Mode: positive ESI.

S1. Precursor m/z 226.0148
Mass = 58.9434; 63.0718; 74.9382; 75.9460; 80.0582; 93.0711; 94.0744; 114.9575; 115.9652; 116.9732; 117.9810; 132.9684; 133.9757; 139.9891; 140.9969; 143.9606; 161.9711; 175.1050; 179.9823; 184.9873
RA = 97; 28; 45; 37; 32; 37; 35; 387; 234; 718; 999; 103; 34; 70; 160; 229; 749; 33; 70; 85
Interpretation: Reads as inorganic or metal-containing ion. Observed at 399 s.

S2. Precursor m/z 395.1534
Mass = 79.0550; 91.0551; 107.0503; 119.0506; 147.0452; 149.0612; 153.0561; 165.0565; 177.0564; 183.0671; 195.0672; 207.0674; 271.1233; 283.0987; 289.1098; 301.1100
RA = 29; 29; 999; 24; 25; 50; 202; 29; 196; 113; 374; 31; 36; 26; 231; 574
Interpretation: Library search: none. Ranked ion formulas (unconfirmed): C21H23N4O2S+ 0.22; C23H24ClN2O2+ 0.13. Small ions: 107.0503 C7H7O+. Observed at 399 s.

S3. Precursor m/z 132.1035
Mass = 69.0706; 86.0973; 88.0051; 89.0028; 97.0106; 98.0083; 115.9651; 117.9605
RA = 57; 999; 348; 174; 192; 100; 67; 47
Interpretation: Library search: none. No formula scored well. Mass differences fit CH2O2 to 86.0973. Small ions: 86.0973 C5H12N+, 69.0706 C5H9+. Commonly read as 86.0973 (leucine or isoleucine immonium), though other structures fit. Observed at 399 s.

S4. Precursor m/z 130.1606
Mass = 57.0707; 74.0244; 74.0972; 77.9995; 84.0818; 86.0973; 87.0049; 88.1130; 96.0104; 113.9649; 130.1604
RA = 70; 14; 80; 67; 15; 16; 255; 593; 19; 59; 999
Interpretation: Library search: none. No formula scored well. Mass differences fit C3H6 to 88.1130, C4H8 to 74.0972. Small ions: 88.1130 C5H14N+, 74.0972 C4H12N+, 57.0707 C4H9+. Observed at 401 s.

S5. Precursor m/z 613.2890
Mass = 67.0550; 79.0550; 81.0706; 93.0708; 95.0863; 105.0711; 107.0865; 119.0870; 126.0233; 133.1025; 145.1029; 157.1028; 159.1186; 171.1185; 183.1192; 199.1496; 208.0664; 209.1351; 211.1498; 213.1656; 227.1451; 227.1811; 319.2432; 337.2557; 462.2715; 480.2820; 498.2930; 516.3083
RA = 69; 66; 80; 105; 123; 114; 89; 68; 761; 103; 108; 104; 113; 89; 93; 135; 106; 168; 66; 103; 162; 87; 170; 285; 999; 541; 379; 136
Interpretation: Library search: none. No formula scored well. Small ions: 107.0865 C8H11+, 95.0863 C7H11+, 93.0708 C7H9+, 81.0706 C6H9+, 79.0550 C6H7+, 67.0550 C5H7+. Observed at 401 s.

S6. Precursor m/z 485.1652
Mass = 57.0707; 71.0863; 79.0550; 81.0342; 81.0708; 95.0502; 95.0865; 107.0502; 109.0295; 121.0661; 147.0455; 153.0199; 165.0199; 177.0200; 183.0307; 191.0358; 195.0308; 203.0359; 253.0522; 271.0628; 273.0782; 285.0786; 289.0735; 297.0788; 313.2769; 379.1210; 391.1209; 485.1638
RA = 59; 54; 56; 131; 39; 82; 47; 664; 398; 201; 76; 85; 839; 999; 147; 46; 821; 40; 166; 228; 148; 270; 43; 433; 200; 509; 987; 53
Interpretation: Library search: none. No formula scored well. Small ions: 109.0295 C6H5O2+, 107.0502 C7H7O+, 95.0502 C6H7O+, 81.0342 C5H5O+, 79.0550 C6H7+, 71.0863 C5H11+, 57.0707 C4H9+. Observed at 402 s.

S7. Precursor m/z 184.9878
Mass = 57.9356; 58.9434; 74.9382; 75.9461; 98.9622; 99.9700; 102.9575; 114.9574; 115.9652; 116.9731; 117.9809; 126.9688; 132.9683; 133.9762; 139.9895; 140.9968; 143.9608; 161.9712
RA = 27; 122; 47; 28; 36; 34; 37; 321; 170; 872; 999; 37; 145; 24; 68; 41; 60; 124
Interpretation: Reads as inorganic or metal-containing ion. Observed at 402 s.

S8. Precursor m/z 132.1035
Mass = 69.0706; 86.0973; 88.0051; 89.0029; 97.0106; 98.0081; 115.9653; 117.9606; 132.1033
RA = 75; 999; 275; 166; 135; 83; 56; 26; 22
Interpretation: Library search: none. No formula scored well. Mass differences fit CH2O2 to 86.0973. Small ions: 86.0973 C5H12N+, 69.0706 C5H9+. Commonly read as 86.0973 (leucine or isoleucine immonium), though other structures fit. Observed at 403 s.

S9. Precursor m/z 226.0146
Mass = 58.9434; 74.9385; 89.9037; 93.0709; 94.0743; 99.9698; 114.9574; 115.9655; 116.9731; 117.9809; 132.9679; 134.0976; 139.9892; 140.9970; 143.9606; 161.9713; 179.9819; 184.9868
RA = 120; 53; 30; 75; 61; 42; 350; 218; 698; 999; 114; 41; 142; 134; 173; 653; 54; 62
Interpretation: Reads as inorganic or metal-containing ion. Observed at 404 s.

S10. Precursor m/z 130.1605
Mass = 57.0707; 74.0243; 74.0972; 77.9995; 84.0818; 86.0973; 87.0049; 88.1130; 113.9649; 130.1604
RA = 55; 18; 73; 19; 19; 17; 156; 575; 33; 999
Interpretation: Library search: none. No formula scored well. Mass differences fit C3H6 to 88.1130, C4H8 to 74.0972. Small ions: 88.1130 C5H14N+, 74.0972 C4H12N+, 57.0707 C4H9+. Observed at 404 s.

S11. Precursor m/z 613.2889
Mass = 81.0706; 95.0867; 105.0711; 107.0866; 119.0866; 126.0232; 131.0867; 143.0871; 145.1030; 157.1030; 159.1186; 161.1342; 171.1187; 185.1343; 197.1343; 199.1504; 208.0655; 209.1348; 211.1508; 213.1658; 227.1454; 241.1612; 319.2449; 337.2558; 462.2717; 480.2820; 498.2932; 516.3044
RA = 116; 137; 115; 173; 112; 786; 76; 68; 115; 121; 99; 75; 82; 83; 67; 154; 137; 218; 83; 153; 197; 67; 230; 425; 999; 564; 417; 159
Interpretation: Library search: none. No formula scored well. Small ions: 119.0866 C9H11+, 107.0866 C8H11+, 81.0706 C6H9+. Observed at 405 s.

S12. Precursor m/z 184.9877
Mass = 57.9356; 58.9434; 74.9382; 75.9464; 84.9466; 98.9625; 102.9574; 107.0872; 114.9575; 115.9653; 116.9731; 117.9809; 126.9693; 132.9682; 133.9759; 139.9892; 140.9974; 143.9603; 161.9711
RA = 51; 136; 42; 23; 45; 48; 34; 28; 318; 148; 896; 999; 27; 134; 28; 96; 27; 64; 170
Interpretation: Reads as inorganic or metal-containing ion. Observed at 406 s.

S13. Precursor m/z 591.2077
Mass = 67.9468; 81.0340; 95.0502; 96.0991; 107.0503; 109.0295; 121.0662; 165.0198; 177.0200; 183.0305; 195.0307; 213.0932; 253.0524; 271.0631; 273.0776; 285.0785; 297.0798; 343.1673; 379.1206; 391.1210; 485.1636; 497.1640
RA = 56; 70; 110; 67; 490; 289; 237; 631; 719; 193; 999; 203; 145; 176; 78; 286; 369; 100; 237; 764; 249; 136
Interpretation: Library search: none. No formula scored well. Small ions: 109.0295 C6H5O2+, 95.0502 C6H7O+, 81.0340 C5H5O+. Observed at 406 s.

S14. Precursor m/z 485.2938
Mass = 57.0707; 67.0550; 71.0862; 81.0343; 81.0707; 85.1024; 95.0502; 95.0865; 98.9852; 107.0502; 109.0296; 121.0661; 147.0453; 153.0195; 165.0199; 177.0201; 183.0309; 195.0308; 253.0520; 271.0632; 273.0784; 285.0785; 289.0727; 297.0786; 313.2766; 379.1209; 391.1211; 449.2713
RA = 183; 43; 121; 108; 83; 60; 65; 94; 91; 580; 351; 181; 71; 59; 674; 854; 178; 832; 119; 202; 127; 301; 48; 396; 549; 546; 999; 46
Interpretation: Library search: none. No formula scored well. Small ions: 107.0502 C7H7O+, 95.0865 C7H11+, 95.0502 C6H7O+, 81.0707 C6H9+, 81.0343 C5H5O+, 71.0862 C5H11+, 57.0707 C4H9+. Observed at 406 s.

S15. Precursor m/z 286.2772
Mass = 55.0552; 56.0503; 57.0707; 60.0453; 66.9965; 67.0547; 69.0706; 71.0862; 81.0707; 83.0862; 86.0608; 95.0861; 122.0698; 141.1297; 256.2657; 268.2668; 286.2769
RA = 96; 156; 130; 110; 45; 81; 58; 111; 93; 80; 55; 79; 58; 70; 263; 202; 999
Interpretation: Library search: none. No formula scored well. Mass differences fit H2O to 268.2668, CH2O to 256.2657. Small ions: 86.0608 C4H8NO+, 83.0862 C6H11+, 81.0707 C6H9+, 71.0862 C5H11+, 69.0706 C5H9+, 67.0547 C5H7+, 60.0453 C2H6NO+, 57.0707 C4H9+, 56.0503 C3H6N+, 55.0552 C4H7+. Observed at 407 s.

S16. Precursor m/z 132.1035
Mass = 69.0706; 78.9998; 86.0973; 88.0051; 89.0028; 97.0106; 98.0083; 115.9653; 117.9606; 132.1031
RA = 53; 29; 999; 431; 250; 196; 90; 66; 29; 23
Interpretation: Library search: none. No formula scored well. Mass differences fit CH2O2 to 86.0973. Small ions: 86.0973 C5H12N+, 69.0706 C5H9+. Commonly read as 86.0973 (leucine or isoleucine immonium), though other structures fit. Observed at 407 s.

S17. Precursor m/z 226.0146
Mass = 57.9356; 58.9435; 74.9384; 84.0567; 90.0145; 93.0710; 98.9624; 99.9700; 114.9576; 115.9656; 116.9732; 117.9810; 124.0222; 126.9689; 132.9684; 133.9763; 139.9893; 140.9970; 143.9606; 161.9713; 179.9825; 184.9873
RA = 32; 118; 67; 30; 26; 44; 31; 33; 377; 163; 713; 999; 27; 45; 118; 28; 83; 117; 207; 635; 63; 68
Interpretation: Reads as inorganic or metal-containing ion. Observed at 407 s.

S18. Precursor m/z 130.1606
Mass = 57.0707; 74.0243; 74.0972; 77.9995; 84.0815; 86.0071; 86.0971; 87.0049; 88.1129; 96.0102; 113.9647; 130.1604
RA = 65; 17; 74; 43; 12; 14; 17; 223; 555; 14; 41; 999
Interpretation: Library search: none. No formula scored well. Mass differences fit C3H6 to 88.1129, C4H8 to 74.0972. Small ions: 88.1129 C5H14N+, 74.0972 C4H12N+, 57.0707 C4H9+. Observed at 408 s.

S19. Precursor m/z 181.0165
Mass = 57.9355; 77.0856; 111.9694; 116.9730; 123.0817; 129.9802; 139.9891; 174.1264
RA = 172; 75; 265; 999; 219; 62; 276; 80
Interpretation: Reads as inorganic or metal-containing ion. Observed at 409 s.

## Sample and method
Species: Mus musculus
Mass spectrometer: Q Exactive
Study: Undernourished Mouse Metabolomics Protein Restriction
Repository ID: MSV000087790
